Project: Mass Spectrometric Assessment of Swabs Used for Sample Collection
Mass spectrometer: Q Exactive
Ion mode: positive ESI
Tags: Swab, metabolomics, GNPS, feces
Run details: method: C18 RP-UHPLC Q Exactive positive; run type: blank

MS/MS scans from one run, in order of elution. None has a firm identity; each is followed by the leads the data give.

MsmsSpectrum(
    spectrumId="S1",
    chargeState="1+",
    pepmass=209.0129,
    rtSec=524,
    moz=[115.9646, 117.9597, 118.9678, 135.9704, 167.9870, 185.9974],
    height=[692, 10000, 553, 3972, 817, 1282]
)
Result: Reads as inorganic or metal-containing ion. Confidence 0.80.

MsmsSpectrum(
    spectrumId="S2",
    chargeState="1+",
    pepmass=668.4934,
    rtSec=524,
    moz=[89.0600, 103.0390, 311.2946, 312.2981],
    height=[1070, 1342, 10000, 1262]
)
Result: Likely CCCCCCCCCCCCCCCCCC(=O)OCCOCCOCCOCCOCCOCCOCCOCC(=O)O or a close isomer (C34H66O11, [M+NH4]+). Confidence 0.71.
Fragment ions: 89.0600: C4H9O2+ | 103.0390: C4H7O3+ | 311.2946: C20H39O2+
Candidates for C34H66O11 [M+NH4]+, with the chance of each: 0.71 CCCCCCCCCCCCCCCCCC(=O)OCCOCCOCCOCCOCCOCCOCCOCC(=O)O | 0.29 none of these

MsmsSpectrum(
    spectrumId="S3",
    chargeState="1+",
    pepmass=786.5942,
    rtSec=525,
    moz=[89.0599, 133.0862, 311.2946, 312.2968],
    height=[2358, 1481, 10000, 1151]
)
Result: [M+NH4]+ of C40H80O13; a weak lead is CCCCCCCCCCCCCCCCCC(=O)OCCOCCOCCOCCOCCOCCOCCOCCOCCOCCOCCO or something close to it. Likely class: Fatty Acyls. Confidence 0.68.
Fragment ions: 89.0599: C4H9O2+ | 133.0862: C6H13O3+ | 311.2946: C20H39O2+
Candidates for C40H80O13 [M+NH4]+, with the chance of each: 0.68 CCCCCCCCCCCCCCCCCC(=O)OCCOCCOCCOCCOCCOCCOCCOCCOCCOCCOCCO | 0.32 none of these

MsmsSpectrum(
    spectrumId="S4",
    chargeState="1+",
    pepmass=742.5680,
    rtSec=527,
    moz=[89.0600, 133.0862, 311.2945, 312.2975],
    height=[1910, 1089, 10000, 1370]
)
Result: [M+NH4]+ of C38H76O12; a weak lead is CCCCCCCCCCCCCCCCCC(=O)OCCOCCOCCOCCOCCOCCOCCOCCOCCOCCO or something close to it. Likely class: Fatty Acyls. Confidence 0.69.
Fragment ions: 89.0600: C4H9O2+ | 133.0862: C6H13O3+ | 311.2945: C20H39O2+
Candidates for C38H76O12 [M+NH4]+, with the chance of each: 0.69 CCCCCCCCCCCCCCCCCC(=O)OCCOCCOCCOCCOCCOCCOCCOCCOCCOCCO | 0.31 none of these

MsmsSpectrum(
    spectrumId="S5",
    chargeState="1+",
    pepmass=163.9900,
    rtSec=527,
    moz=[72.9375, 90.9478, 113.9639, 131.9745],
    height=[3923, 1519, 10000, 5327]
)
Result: Reads as inorganic or metal-containing ion. Confidence 0.80.

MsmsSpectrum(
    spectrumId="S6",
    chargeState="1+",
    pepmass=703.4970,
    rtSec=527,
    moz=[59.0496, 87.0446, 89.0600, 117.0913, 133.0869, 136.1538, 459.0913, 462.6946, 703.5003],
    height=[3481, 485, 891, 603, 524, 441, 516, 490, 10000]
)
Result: [M+Na]+ of C36H72O11; a weak lead is CCCCCCCCCCCCCCCCCC(=O)OCCOCCOCCOCCOCCOCCOCCOCCOCCO or something close to it. This ion alone may not settle the call. Confidence 0.62.
Fragment ions: 59.0496: C3H7O+ | 87.0446: C4H7O2+ | 89.0600: C4H9O2+ | 117.0913: C6H13O2+ | 133.0869: C6H13O3+ | 703.5003: C36H72NaO11+ precursor

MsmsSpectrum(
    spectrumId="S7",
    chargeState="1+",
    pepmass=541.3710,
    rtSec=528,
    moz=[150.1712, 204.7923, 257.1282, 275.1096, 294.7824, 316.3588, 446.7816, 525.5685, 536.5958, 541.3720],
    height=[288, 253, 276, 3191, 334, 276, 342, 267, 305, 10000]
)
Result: Likely CCCCCCCCCCCCCCCCCC(=O)OCCOCCOCCOCCOCC(=O)O or a close isomer (C28H54O8, [M+Na]+). A better scan would help confirm this. Confidence 0.74.
Fragment ions: 275.1096: C10H20NaO7+ | 541.3720: C28H54NaO8+ precursor
Candidates for C28H54O8 [M+Na]+, with the chance of each: 0.74 CCCCCCCCCCCCCCCCCC(=O)OCCOCCOCCOCCOCC(=O)O | 0.26 none of these

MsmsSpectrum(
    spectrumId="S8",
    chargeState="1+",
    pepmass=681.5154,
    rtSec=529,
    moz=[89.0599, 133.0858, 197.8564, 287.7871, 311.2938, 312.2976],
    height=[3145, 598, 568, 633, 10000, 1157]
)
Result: [M+H]+ of C36H72O11; a weak lead is CCCCCCCCCCCCCCCCCC(=O)OCCOCCOCCOCCOCCOCCOCCOCCOCCO or something close to it. Likely class: Fatty Acyls. Confidence 0.67.
Fragment ions: 89.0599: C4H9O2+ | 133.0858: C6H13O3+ | 311.2938: C20H39O2+
Candidates for C36H72O11 [M+H]+, with the chance of each: 0.67 CCCCCCCCCCCCCCCCCC(=O)OCCOCCOCCOCCOCCOCCOCCOCCOCCO | 0.33 none of these

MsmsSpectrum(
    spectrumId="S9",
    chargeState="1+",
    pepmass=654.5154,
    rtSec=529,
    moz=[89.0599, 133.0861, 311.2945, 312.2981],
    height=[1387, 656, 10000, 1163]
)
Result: Likely CCCCCCCCCCCCCCCCCC(=O)OCCOCCOCCOCCOCCOCCOCCOCCO or a close isomer (C34H68O10, [M+NH4]+). Confidence 0.74.
Fragment ions: 311.2945: C20H39O2+
Candidates for C34H68O10 [M+NH4]+, with the chance of each: 0.74 CCCCCCCCCCCCCCCCCC(=O)OCCOCCOCCOCCOCCOCCOCCOCCO | 0.26 none of these

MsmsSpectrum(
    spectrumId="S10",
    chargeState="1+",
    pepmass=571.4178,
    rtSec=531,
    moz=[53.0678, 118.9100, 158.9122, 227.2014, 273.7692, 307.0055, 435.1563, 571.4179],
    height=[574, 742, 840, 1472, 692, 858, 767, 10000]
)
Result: Best ion formula, uncertain: C30H60NaO8+.

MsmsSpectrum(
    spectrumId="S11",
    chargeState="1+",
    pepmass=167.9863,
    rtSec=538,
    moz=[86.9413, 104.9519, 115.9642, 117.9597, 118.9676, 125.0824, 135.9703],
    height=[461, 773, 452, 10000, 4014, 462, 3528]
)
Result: Reads as inorganic or metal-containing ion. Confidence 0.80.

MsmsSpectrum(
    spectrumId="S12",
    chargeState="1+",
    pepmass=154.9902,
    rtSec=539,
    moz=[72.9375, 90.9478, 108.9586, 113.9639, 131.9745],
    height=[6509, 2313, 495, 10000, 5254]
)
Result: Reads as inorganic or metal-containing ion. Confidence 0.80.

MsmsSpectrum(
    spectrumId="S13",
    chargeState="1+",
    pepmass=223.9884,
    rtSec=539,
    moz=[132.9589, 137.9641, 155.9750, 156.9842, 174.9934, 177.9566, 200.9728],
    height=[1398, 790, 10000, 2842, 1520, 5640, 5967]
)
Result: Reads as inorganic or metal-containing ion. Confidence 0.80.

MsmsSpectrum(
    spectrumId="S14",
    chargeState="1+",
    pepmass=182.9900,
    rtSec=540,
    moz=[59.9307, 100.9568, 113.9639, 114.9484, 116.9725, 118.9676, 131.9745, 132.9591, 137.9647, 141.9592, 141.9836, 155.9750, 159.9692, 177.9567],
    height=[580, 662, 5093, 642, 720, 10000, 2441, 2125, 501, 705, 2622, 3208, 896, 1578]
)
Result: Reads as inorganic or metal-containing ion. Confidence 0.80.

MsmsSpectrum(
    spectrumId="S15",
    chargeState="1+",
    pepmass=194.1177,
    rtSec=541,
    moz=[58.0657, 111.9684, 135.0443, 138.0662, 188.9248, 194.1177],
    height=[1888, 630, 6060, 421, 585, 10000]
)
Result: Best ion formula, uncertain: C11H16NO2+. This spectrum alone may not be enough to confirm it. Confidence 0.77.
Fragment ions: 58.0657: C3H8N+ | 135.0443: C8H7O2+ loss of C3H9N | 194.1177: C11H16NO2+ precursor
Candidates for C11H15NO2 [M+H]+, with the chance of each: 0.26 Butyl 4-aminobenzoate, CCCCOC(=O)c1ccc(N)cc1 | 0.03 pentyl pyridine-4-carboxylate, CCCCCOC(=O)c1ccncc1 | 0.71 none of these

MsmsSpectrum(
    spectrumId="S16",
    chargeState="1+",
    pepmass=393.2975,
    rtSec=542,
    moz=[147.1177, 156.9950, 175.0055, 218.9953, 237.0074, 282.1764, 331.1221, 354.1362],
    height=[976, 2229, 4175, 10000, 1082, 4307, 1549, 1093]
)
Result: Best ion formula, uncertain: C22H42NaO4+. Some main peaks are unassigned, so the spectrum may be mixed.

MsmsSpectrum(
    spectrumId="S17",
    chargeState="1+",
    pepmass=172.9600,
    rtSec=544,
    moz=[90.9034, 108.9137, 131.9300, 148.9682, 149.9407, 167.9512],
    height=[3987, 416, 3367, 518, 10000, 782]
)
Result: Reads as inorganic or metal-containing ion. Confidence 0.80.

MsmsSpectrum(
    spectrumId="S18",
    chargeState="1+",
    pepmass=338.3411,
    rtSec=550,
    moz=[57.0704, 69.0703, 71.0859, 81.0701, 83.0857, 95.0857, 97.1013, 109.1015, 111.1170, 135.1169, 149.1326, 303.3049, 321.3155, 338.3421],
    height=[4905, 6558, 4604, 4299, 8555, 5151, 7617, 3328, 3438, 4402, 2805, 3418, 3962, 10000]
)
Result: C22H44NO+; most likely C22H43NO as [M+H]+. No structure assigned. Confidence 0.95.
Fragment ions: 57.0704: C4H9+ | 69.0703: C5H9+ | 71.0859: C5H11+ | 81.0701: C6H9+ | 83.0857: C6H11+ | 95.0857: C7H11+ | 97.1013: C7H13+ | 109.1015: C8H13+ | 111.1170: C8H15+ | 135.1169: C10H15+ | 149.1326: C11H17+ | 303.3049: C22H39+ loss of H2O + NH3 | 321.3155: C22H41O+ loss of NH3 | 338.3421: C22H44NO+ precursor

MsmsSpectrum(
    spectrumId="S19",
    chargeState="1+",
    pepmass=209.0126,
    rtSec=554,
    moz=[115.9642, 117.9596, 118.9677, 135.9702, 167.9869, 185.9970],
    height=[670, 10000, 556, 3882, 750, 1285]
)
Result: Reads as inorganic or metal-containing ion. Confidence 0.80.

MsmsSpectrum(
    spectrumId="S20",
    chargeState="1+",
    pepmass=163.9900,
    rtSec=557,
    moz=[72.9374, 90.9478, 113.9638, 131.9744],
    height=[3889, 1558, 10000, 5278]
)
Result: Reads as inorganic or metal-containing ion. Confidence 0.80.

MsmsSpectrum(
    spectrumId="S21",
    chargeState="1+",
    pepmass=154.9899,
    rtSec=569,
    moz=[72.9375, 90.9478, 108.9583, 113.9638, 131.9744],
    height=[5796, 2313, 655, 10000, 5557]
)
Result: Reads as inorganic or metal-containing ion. Confidence 0.80.

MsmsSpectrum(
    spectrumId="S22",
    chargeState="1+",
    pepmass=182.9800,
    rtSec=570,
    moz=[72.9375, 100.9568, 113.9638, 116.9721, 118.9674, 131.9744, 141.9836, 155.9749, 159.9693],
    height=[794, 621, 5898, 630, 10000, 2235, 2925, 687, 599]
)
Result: Reads as inorganic or metal-containing ion. Confidence 0.80.

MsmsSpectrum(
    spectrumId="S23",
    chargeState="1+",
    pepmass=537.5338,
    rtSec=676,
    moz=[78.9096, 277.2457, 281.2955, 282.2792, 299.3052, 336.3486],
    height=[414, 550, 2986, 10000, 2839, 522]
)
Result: Likely N-[2-(hexadecanoylamino)ethyl]hexadecanamide, CCCCCCCCCCCCCCCC(=O)NCCNC(=O)CCCCCCCCCCCCCCC or a close isomer (C34H68N2O2, [M+H]+). Confidence 0.72.
Fragment ions: 281.2955: C18H37N2+ | 282.2792: C18H36NO+ | 299.3052: C18H39N2O+
Candidates for C34H68N2O2 [M+H]+, with the chance of each: 0.72 N-[2-(hexadecanoylamino)ethyl]hexadecanamide, CCCCCCCCCCCCCCCC(=O)NCCNC(=O)CCCCCCCCCCCCCCC | 0.04 2-hexyl-N-[2-(2-hexyldecanoylamino)ethyl]decanamide, CCCCCCCCC(CCCCCC)C(=O)NCCNC(=O)C(CCCCCC)CCCCCCCC | 0.24 none of these

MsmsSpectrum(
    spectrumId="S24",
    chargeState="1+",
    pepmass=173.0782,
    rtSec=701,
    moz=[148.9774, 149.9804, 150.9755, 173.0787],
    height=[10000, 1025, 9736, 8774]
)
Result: Reads as inorganic or metal-containing ion. Confidence 0.80.

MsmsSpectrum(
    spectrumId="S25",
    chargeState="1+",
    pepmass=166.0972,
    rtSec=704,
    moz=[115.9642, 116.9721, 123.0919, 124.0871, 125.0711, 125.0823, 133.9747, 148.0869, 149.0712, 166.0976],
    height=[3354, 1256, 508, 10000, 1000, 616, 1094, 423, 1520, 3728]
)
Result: C8H12N3O+; most likely C8H11N3O as [M+H]+. No structure assigned. A better scan would help confirm this. Confidence 0.91.
Fragment ions: 123.0919: C7H11N2+ loss of HNCO | 124.0871: C6H10N3+ loss of C2H2O | 125.0711: C6H9N2O+ loss of C2H3N | 148.0869: C8H10N3+ loss of H2O | 149.0712: C8H9N2O+ loss of NH3 | 166.0976: C8H12N3O+ precursor

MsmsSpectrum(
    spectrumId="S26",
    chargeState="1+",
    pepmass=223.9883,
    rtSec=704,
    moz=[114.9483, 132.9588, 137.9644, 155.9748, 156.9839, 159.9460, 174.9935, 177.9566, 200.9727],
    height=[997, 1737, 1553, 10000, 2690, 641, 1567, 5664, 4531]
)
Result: Reads as inorganic or metal-containing ion. Confidence 0.80.

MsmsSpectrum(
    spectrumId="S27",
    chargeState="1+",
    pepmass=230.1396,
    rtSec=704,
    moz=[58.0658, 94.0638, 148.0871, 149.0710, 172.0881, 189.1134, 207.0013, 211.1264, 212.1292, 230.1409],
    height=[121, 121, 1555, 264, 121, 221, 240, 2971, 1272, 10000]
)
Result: The ion is C12H16N5+. A better scan would help confirm this.

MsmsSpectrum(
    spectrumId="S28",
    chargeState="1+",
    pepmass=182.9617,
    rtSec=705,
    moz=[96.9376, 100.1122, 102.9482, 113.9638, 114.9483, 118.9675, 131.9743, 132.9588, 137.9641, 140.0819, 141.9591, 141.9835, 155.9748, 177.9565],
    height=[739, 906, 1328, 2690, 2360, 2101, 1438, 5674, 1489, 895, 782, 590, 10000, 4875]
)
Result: Reads as inorganic or metal-containing ion. Confidence 0.80.

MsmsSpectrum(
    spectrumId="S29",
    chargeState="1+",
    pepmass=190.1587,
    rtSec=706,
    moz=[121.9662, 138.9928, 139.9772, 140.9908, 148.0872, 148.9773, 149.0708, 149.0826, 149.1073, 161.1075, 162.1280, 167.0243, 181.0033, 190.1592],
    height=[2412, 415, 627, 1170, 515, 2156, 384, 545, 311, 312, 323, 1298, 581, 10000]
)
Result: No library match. No formula scored well. Mass differences fit C2H4 to 162.1280.
